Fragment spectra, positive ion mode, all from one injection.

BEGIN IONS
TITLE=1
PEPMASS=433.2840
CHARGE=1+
433.2838 100 precursor
416.2574 5 C28H34NO2+
377.2214 12 C24H29N2O2+
375.2050 27 C24H27N2O2+
231.1486 19 C14H19N2O+
216.1395 38
214.1226 6 C14H16NO+
203.1175 18 C12H15N2O+
188.1076 31 C12H14NO+
188.0930 8
END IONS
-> Composition C28H37N2O2+; not identified further. Likely class: Quinolines and derivatives. RT 542 s.

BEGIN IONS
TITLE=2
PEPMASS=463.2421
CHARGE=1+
463.2424 100 precursor
457.7576 7
401.1442 7
371.1966 9
281.9789 6
276.2727 6
251.0283 17 C6H13NaO7P+
195.0021 9 C3H9NaO6P+
189.7724 6
176.9919 27 C3H7NaO5P+
END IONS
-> Tentatively the lipid LPG O-14:1 (C20H41O8P, [M+Na]+). RT 542 s.

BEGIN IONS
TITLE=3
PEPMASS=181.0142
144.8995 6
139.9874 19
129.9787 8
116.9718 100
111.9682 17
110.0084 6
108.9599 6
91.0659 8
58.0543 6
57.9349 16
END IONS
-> Reads as inorganic or metal-containing ion. RT 545 s.

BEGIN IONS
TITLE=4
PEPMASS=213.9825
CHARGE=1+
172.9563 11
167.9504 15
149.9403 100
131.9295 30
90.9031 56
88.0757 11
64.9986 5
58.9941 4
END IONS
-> Reads as inorganic or metal-containing ion. RT 546 s.

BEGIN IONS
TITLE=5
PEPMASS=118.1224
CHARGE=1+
118.1224 100 precursor
100.1118 45 C6H14N+
86.0962 1
74.0962 7 C4H12N+
73.0644 1
72.0806 20 C4H10N+
59.0730 3
58.0652 4 C3H8N+
55.0544 2 C4H7+
END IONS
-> [M+H]+ of C6H15NO, probably N,N-Diethylethanolamine, CCN(CC)CCO. Likely class: Organonitrogen compounds. RT 549 s.
Ranked candidates for C6H15NO [M+H]+: 89% N,N-Diethylethanolamine, CCN(CC)CCO; 11% none of these

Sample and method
Organism: Mus musculus
Instrument: Q Exactive
Preparation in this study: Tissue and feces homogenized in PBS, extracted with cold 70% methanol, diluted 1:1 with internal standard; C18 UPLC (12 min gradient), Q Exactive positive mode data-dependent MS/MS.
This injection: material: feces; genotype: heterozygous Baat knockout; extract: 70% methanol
Dataset: BAAT knockout mouse metabolome
Keywords: Mouse, bile acid, BAAT
Accession: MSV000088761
